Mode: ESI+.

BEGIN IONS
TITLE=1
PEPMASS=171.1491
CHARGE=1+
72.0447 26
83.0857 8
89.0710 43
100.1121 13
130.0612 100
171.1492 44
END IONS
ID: C9H19N2O+; most likely C9H18N2O as [M+H]+. No structure assigned. Observed at 409 s.

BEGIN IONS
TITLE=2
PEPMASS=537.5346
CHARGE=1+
281.2945 32 C18H37N2+
282.2785 100 C18H36NO+
283.2825 9
299.3049 24 C18H39N2O+
537.5360 6 precursor
END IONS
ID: Tentatively N-[2-(hexadecanoylamino)ethyl]hexadecanamide, CCCCCCCCCCCCCCCC(=O)NCCNC(=O)CCCCCCCCCCCCCCC or a related isomer (C34H68N2O2, [M+H]+). Likely class: Fatty Acyls. Observed at 410 s.
Ranked candidates for C34H68N2O2 [M+H]+: N-[2-(hexadecanoylamino)ethyl]hexadecanamide, CCCCCCCCCCCCCCCC(=O)NCCNC(=O)CCCCCCCCCCCCCCC, p=68%; none of these, p=32%

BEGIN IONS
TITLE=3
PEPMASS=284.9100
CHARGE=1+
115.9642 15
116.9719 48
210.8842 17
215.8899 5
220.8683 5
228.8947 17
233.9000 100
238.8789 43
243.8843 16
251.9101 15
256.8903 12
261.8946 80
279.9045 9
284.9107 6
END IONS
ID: Reads as inorganic or metal-containing ion. Observed at 412 s.

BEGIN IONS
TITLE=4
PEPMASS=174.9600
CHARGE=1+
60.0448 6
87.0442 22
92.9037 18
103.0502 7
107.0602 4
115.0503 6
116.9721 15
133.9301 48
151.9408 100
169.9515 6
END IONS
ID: Reads as inorganic or metal-containing ion. Observed at 413 s.

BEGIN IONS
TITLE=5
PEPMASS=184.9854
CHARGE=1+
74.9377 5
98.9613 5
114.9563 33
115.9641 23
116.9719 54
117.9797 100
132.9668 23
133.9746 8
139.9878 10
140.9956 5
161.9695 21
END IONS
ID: Reads as inorganic or metal-containing ion. Observed at 413 s.

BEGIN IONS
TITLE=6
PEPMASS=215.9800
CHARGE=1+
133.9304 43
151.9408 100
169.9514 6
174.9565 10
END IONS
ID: Reads as inorganic or metal-containing ion. Observed at 413 s.

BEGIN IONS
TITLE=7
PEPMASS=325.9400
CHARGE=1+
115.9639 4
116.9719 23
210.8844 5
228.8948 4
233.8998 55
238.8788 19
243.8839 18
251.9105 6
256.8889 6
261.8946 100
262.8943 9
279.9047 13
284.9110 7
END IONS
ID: Reads as inorganic or metal-containing ion. Observed at 414 s.

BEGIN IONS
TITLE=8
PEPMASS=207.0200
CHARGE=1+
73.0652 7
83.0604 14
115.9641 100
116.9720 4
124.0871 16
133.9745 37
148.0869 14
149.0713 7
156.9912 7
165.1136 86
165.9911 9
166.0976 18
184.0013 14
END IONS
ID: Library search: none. No formula scored well. Observed at 415 s.

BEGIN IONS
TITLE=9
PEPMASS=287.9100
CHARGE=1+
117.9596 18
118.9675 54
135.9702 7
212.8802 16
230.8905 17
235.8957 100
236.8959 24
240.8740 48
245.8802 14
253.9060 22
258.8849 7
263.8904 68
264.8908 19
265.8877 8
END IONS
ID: Reads as inorganic or metal-containing ion. Observed at 416 s.

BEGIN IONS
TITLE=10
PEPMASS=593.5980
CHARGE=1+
309.3257 32 C20H41N2+
310.3096 100 C20H40NO+
311.3135 9
327.3366 25 C20H43N2O+
593.5988 6 precursor
END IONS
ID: [M+H]+ of C38H76N2O2; probably CCCCCCCCCCCCCCCCCC(=O)NCCNC(=O)CCCCCCCCCCCCCCCCC or a near isomer. Observed at 419 s.
Ranked candidates for C38H76N2O2 [M+H]+: CCCCCCCCCCCCCCCCCC(=O)NCCNC(=O)CCCCCCCCCCCCCCCCC, p=75%; none of these, p=25%

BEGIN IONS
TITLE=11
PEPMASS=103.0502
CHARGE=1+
59.0609 4 C2H7N2+ (CO2 lost)
60.0449 100 C2H6NO+ (HNCO lost)
61.0401 41
END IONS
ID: [M+H]+ of C3H6N2O2, probably Acetylurea, CC(=O)NC(N)=O. Observed at 422 s.
Ranked candidates for C3H6N2O2 [M+H]+: Acetylurea, CC(=O)NC(N)=O, p=80%; none of these, p=20%

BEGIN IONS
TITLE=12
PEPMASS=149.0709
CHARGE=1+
50.0403 2
67.0294 3 C3H3N2+ (C5H6O lost)
68.0498 12 C4H6N+ (C4H3NO lost)
95.0364 3 C5H5NO+•
107.0605 5 C6H7N2+ (C2H2O lost)
108.0559 4
121.0764 4 C7H9N2+ (CO lost)
123.0550 3 C6H7N2O+ (C2H2 lost)
124.9673 5
133.9368 3
134.0856 3
140.9542 2
149.0711 100 precursor
END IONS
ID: C8H9N2O+; most likely C8H8N2O as [M+H]+. No structure assigned. Observed at 422 s.
Ranked candidates for C8H8N2O [M+H]+: 1-pyrrol-1-yl-3H-pyrrol-2-one, O=C1CC=CN1n1cccc1, p=10%; 3,4-dihydro-1H-quinoxalin-2-one, O=C1CNc2ccccc2N1, p=6%; 2-(5-methylfuran-2-yl)-1H-imidazole, Cc1ccc(-c2ncc[nH]2)o1, p=4%; none of these, p=80%

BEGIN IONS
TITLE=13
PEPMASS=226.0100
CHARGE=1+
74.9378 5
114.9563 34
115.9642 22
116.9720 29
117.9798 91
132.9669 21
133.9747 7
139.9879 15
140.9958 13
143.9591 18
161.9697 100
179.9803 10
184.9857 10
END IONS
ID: Reads as inorganic or metal-containing ion. Observed at 424 s.

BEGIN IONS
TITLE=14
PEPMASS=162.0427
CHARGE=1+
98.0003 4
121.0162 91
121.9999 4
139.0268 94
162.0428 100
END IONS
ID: The ion is C6H9KN3+. This ion alone may not settle the call. Observed at 425 s.

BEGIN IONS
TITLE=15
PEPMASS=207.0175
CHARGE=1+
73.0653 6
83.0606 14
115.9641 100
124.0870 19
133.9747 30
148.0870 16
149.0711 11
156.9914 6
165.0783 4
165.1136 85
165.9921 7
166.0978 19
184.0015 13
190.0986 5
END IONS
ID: Reads as inorganic or metal-containing ion. A better scan would help confirm this. Observed at 425 s.

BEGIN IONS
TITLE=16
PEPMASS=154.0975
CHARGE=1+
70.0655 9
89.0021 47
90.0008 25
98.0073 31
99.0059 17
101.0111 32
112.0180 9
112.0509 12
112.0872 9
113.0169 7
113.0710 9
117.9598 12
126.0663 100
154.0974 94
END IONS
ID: C7H12N3O+; most likely C7H11N3O as [M+H]+. No structure assigned. Observed at 426 s.

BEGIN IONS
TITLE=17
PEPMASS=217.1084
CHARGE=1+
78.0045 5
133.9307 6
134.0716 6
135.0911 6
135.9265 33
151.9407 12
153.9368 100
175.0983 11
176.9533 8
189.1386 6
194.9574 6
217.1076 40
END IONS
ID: Tentative composition C11H13N4O+. This ion alone may not settle the call. Some main peaks are unassigned, so the spectrum may be mixed. Observed at 426 s.

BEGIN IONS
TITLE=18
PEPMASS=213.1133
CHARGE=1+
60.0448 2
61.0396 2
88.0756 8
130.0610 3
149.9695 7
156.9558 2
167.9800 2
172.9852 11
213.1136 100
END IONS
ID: The ion is C12H13N4+. This ion alone may not settle the call. Observed at 427 s.

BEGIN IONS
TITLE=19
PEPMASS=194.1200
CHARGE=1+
58.0655 16 C3H8N+
89.0598 7
126.0660 5
135.0441 53 C8H7O2+ (C3H9N lost)
135.0913 6
135.1165 2 C10H15+ (CHNO2 lost)
136.0868 6
151.0864 4
152.0814 8
152.1180 6
176.0817 5
178.0972 4
194.1170 100 precursor
END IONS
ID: C11H16NO2+; most likely C11H15NO2 as [M+H]+. No structure assigned. Observed at 427 s.

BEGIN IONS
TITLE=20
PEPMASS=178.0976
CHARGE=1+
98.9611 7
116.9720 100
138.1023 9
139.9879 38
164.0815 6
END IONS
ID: Tentative composition C9H12N3O+. A better scan would help confirm this. Some main peaks are unassigned, so the spectrum may be mixed. Observed at 428 s.

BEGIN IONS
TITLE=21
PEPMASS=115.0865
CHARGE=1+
56.0500 30 C3H6N+ (C2H5NO lost)
59.0608 35 C2H7N2+ (C3H4O lost)
60.0448 7 C2H6NO+ (C3H5N lost)
70.0654 10 C4H8N+ (CH3NO lost)
72.0811 7 C4H10N+ (HNCO lost)
73.0763 100 C3H9N2+ (C2H2O lost)
74.0603 12 C3H8NO+ (C2H3N lost)
74.0967 7
115.0866 11 precursor
END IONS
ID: C5H11N2O+; most likely C5H10N2O as [M+H]+. No structure assigned. Observed at 429 s.
Ranked candidates for C5H10N2O [M+H]+: N-(1-aminopropylidene)acetamide, CCC(N)=NC(C)=O, p=10%; N-ethanimidoyl-N-methylacetamide, CC(=N)N(C)C(C)=O, p=5%; none of these, p=85%

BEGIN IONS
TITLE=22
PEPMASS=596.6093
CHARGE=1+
90.8641 5
139.1248 4
196.2181 6
281.2953 32 C18H37N2+
282.2785 100 C18H36NO+
299.3062 19 C18H39N2O+
309.3255 35 C20H41N2+
310.3093 92 C20H40NO+
311.3133 9
327.3381 8 C20H43N2O+
436.4760 6
511.0815 6
536.5215 6
565.5656 26 C36H73N2O2+ (CH5N lost)
END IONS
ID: Tentative composition C37H78N3O2+. Observed at 429 s.
Ranked candidates for C37H74N2O2 [M+NH4]+: N-[2-(heptadecanoylamino)ethyl]octadecanamide, CCCCCCCCCCCCCCCCCC(=O)NCCNC(=O)CCCCCCCCCCCCCCCC, p=50%; none of these, p=50%

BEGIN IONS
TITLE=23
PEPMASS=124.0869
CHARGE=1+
82.0653 1 C5H8N+ (CH2N2 lost)
83.0605 5 C4H7N2+ (C2H3N lost)
84.0445 8
84.0554 1 C3H6N3+ (C3H4 lost)
107.0604 3 C6H7N2+ (NH3 lost)
124.0870 100 precursor
END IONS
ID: The ion is C6H10N3+. Observed at 429 s.

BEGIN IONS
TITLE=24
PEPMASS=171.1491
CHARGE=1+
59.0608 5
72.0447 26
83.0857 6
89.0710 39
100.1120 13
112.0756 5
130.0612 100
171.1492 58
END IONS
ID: C9H19N2O+; most likely C9H18N2O as [M+H]+. No structure assigned. Observed at 430 s.

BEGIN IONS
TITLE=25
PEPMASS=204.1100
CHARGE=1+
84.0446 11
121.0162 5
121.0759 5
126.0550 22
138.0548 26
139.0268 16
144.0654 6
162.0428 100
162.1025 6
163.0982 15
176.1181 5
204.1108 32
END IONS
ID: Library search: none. No formula scored well. By mass alone: 144.0654 C6H10NO3+, 121.0759 C7H9N2+, 84.0446 C4H6NO+. Observed at 430 s.

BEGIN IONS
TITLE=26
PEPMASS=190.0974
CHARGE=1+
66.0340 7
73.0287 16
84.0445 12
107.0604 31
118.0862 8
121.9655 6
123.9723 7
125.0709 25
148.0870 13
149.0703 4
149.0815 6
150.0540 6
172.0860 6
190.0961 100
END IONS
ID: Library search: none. No formula scored well. Losses from the precursor: H2O to 172.0860, C2H2O to 148.0870. By mass alone: 107.0604 C6H7N2+, 84.0445 C4H6NO+, 66.0340 C4H4N+. Commonly read as 84.0445 (glutamate or glutamine fragment), though other structures fit. Observed at 431 s.

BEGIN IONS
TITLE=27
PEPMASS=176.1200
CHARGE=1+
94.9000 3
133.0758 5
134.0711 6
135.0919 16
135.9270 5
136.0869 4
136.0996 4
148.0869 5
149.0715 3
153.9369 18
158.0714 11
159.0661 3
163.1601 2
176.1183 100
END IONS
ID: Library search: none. No formula scored well. By mass alone: 135.0919 C8H11N2+, 134.0711 C7H8N3+. Observed at 431 s.

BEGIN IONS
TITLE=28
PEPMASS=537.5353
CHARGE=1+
281.2944 27 C18H37N2+
282.2785 100 C18H36NO+
283.2822 9
299.3051 20 C18H39N2O+
END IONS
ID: Tentatively N-[2-(hexadecanoylamino)ethyl]hexadecanamide, CCCCCCCCCCCCCCCC(=O)NCCNC(=O)CCCCCCCCCCCCCCC or a related isomer (C34H68N2O2, [M+H]+). Likely class: Fatty Acyls. Observed at 431 s.
Ranked candidates for C34H68N2O2 [M+H]+: N-[2-(hexadecanoylamino)ethyl]hexadecanamide, CCCCCCCCCCCCCCCC(=O)NCCNC(=O)CCCCCCCCCCCCCCC, p=68%; none of these, p=32%

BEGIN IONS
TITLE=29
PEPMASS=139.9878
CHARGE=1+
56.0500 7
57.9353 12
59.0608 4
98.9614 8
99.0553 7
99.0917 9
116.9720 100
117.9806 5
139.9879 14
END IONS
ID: Likely nickel adduct ion: NiC4H6N2+. Observed at 431 s.

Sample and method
Source given for the study: environmental samples
Acquired on: Q Exactive
Study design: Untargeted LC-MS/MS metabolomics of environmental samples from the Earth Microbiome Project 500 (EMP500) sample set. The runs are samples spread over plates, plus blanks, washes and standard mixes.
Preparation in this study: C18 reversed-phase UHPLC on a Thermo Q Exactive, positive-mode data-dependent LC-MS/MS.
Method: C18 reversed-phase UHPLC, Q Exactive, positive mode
Study: EMP 500 Metabolomics
